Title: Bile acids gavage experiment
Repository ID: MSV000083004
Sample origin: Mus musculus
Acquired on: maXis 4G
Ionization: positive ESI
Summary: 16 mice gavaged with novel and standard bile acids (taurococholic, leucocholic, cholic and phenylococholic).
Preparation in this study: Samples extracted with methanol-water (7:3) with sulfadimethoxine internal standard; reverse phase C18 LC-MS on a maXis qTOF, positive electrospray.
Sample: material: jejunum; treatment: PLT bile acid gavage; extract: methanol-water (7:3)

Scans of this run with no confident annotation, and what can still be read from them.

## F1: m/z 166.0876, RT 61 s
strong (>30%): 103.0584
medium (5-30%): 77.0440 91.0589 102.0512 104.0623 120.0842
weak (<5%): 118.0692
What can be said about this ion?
Tentative composition C9H12NO2+. Much of the strong signal is not assigned to this ion.

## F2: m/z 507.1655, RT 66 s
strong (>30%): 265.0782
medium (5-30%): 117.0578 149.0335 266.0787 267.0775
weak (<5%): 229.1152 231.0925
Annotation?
Ion formula C20H28N4NaO10+; adduct and structure open. A better scan would help confirm this. Confidence 0.96.
Peak formulas, by exact mass: 149.0335: C5H6N2NaO2+ | 231.0925: C16H11N2+

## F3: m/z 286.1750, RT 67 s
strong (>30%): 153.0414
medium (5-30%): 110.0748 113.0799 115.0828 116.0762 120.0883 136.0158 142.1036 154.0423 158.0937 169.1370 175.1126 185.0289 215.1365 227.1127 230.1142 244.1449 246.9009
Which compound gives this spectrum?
No formula scored well. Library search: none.

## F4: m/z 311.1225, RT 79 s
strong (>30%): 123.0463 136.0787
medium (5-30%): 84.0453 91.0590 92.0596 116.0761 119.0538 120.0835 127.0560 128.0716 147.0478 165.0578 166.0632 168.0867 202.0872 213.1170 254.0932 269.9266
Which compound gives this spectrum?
Ion formula C14H19N2O6+; adduct and structure open. Much of the strong signal is not assigned to this ion.

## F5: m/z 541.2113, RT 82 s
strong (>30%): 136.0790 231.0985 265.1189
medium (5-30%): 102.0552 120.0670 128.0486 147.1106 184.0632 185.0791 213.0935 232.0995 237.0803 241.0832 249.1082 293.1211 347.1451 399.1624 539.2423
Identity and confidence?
Small ions: 102.0552 C4H8NO2+. No formula scored well. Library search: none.

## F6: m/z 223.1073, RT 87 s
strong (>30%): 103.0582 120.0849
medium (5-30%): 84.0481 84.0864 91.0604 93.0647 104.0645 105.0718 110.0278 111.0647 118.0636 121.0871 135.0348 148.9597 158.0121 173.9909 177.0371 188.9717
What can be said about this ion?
Tentative composition C11H15N2O3+. Much of the strong signal is not assigned to this ion.

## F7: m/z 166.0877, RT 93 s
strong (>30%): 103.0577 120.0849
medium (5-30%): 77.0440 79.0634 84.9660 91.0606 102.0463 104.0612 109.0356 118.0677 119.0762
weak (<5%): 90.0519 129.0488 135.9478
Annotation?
Tentative composition C9H12NO2+. Much of the strong signal is not assigned to this ion.

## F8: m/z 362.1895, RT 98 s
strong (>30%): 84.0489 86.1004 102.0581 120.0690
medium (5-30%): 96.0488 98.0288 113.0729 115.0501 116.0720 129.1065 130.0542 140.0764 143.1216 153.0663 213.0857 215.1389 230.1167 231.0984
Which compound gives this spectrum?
Ion C15H28N3O7+, likely [M+H]+ of C15H27N3O7; structure open. Much of the strong signal is not assigned to this ion.

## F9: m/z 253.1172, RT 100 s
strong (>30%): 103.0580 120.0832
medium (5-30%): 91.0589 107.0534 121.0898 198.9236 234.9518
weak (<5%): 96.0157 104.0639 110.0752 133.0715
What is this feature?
Ion C12H17N2O4+, likely [M+H]+ of C12H16N2O4; structure open. Much of the strong signal is not assigned to this ion.

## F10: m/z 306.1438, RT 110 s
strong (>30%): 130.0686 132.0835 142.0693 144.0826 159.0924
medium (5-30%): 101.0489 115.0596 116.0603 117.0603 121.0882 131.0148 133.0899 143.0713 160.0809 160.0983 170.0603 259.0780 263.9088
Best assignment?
Tentative composition C15H20N3O4+. Much of the strong signal is not assigned to this ion.

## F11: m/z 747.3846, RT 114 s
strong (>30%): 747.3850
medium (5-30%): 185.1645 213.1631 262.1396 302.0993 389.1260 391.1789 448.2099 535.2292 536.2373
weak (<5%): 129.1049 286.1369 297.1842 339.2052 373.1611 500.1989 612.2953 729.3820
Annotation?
Precursor loses H2O to 729.3820. No formula scored well. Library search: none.

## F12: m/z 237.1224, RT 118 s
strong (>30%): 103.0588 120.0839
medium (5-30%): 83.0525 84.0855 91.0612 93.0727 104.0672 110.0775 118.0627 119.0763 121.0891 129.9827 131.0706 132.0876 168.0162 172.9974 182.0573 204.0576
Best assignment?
Ion C12H17N2O3+, likely [M+H]+ of C12H16N2O3; structure open. Much of the strong signal is not assigned to this ion.

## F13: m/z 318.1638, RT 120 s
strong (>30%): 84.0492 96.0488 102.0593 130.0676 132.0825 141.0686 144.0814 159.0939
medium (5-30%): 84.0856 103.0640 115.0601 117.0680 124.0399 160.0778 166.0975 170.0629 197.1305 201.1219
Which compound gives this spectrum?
Small ions: 166.0975 C8H12N3O+, 144.0814 C10H10N+. No formula scored well. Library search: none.

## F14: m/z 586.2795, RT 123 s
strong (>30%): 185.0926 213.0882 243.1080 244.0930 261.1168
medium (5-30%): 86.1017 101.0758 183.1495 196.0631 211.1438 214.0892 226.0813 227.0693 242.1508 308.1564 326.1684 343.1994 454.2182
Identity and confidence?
Ion C24H40N7O10+, likely [M+H]+ of C24H39N7O10; structure open. A better scan would help confirm this. Confidence 0.92.
Peak formulas, by exact mass: 183.1495: C10H19N2O+ | 185.0926: C8H13N2O3+ | 196.0631: C10H6N5+ | 211.1438: C11H19N2O2+ | 242.1508: C11H20N3O3+ | 244.0930: C9H14N3O5+ | 308.1564: C10H22N5O6+ | 326.1684: C10H24N5O7+ | 343.1994: C15H27N4O5+
Chance of each structure for C24H39N7O10 [M+H]+: CC(C)CC(NC(=O)C1CCCN1C(=O)C(N)CC(=O)O)C(=O)NC(CCC(N)=O)C(=O)NC(CC(N)=O)C(=O)O (in silico), p=0.10 | other, p=0.90

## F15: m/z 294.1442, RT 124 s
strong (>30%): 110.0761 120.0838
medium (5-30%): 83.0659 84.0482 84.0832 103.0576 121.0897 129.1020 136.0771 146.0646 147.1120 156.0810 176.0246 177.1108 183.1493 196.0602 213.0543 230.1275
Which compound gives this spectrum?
Small ions: 156.0810 C11H10N+, 136.0771 C8H10NO+. Often a marker: 136.0771 (tyrosine immonium); isomers are possible. No formula scored well. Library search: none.

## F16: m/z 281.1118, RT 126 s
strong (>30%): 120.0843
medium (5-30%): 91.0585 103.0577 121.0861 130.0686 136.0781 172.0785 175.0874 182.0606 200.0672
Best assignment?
Ion formula C13H17N2O5+; adduct and structure open. A better scan would help confirm this. Much of the strong signal is not assigned to this ion.

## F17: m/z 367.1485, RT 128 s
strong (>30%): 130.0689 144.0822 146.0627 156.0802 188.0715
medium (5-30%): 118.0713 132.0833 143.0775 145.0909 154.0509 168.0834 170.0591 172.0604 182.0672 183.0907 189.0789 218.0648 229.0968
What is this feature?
Tentative composition C17H23N2O7+. A better scan would help confirm this.

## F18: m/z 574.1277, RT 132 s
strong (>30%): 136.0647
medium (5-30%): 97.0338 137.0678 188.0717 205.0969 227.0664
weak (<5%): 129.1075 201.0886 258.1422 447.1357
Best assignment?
Tentative composition C19H25N7O12P+. Confidence 0.61.
Peak formulas, by exact mass: 188.0717: C11H10NO2+
Chance of each structure for C19H24N7O12P [M+H]+: Nc1ncnc2c1ncn2C1OC(CO)C(OP(=O)(O)OCC2OC(n3ccc(=O)[nH]c3=O)C(O)C2O)C1O, p=0.40 | Uridylyladenosine, Nc1ncnc2c1ncn2C1OC(COP(=O)(O)OC2C(CO)OC(n3ccc(=O)[nH]c3=O)C2O)C(O)C1O, p=0.04 | other, p=0.56

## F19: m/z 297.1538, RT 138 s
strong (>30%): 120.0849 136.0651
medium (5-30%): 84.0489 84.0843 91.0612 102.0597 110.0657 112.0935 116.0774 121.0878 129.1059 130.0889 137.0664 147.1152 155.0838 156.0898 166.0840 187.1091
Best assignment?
No formula scored well. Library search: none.

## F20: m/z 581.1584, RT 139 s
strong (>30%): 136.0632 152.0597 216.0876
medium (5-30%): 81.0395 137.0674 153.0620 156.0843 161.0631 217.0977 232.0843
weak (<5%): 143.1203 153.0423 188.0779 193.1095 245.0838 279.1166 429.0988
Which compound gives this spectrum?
Tentative composition C20H26N10O9P+. Class: Purine nucleotides. Confidence 0.66.
Peak formulas, by exact mass: 153.0423: C3H10N2O3P+ | 188.0779: C5H10N5O3+
Chance of each structure for C20H25N10O9P [M+H]+: Nc1nc2c(ncn2C2CC(O)C(COP(=O)(O)OC3CC(n4cnc5c(N)ncnc54)OC3CO)O2)c(=O)[nH]1, p=0.23 | Nc1ncc2ncn(C3CC(OP(=O)(O)OCC4OC(n5cnc6c(=O)[nH]c(N)nc65)CC4O)C(CO)O3)c2n1, p=0.11 | Nc1nc2c(ncn2C2CC(OP(=O)(O)OCC3OC(n4cnc5c(N)ncnc54)CC3O)C(CO)O2)c(=O)[nH]1, p=0.09 | Nc1nc2c(ncn2C2OC(COP(=O)(O)OC3CC(n4cnc5c(N)ncnc54)OC3CO)CC2O)c(=O)[nH]1, p=0.06 | Nc1nc2c(ncn2C2OC(CO)CC2OP(=O)(O)OCC2OC(n3cnc4c(N)ncnc43)CC2O)c(=O)[nH]1, p=0.05 | other, p=0.46

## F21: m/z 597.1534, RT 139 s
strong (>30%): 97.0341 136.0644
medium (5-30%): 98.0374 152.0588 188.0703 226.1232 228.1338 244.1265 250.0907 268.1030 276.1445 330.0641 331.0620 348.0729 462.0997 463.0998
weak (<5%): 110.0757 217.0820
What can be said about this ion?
[M+H]+ of C20H25N10O10P; a weak lead is Nc1ncnc2c1ncn2C1OC(COP(=O)(O)OC2C(CO)OC(n3cnc4c(N)ncnc43)C2O)C(O)C1O or something close to it. Confidence 0.50.
Chance of each structure for C20H25N10O10P [M+H]+: Nc1ncnc2c1ncn2C1OC(COP(=O)(O)OC2C(CO)OC(n3cnc4c(N)ncnc43)C2O)C(O)C1O, p=0.34 | Nc1ncnc2c1ncn2C1OC(COP(=O)(O)OC2C(O)C(CO)OC2n2cnc3c(N)ncnc32)C(O)C1O, p=0.08 | Nc1ncnc2c1ncn2C1OC(COP(=O)(O)OCC2OC(n3cnc4c(N)ncnc43)C(O)C2O)C(O)C1O, p=0.05 | Nc1ncnc2c1ncn2C1OC(CO)C(OP(=O)(O)OC2C(CO)OC(n3cnc4c(N)ncnc43)C2O)C1O, p=0.05 | other, p=0.48

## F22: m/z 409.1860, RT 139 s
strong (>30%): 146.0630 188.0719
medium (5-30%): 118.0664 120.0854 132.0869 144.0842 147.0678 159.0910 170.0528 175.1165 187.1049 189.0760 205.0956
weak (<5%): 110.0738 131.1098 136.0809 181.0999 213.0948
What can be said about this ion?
Ion C22H25N4O4+, likely [M+H]+ of C22H24N4O4; structure open. Confidence 0.78.
Peak formulas, by exact mass: 118.0664: C8H8N+ | 188.0719: C11H10NO2+

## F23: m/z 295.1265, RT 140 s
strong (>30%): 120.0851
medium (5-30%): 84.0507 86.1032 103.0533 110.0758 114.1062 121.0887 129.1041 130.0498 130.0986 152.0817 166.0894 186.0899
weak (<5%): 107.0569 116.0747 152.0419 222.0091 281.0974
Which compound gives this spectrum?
Ion formula C14H19N2O5+; adduct and structure open. Much of the strong signal is not assigned to this ion.

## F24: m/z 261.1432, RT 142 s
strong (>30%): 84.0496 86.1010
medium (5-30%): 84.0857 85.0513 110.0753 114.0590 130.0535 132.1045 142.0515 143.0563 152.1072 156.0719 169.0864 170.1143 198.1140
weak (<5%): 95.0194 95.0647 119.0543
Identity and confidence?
Tentative composition C11H21N2O5+. Much of the strong signal is not assigned to this ion.

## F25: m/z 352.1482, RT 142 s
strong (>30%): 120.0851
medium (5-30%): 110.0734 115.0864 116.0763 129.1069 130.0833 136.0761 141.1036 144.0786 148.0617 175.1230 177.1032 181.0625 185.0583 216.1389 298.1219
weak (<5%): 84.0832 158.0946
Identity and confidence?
Tentative composition C16H22N3O6+. Much of the strong signal is not assigned to this ion.
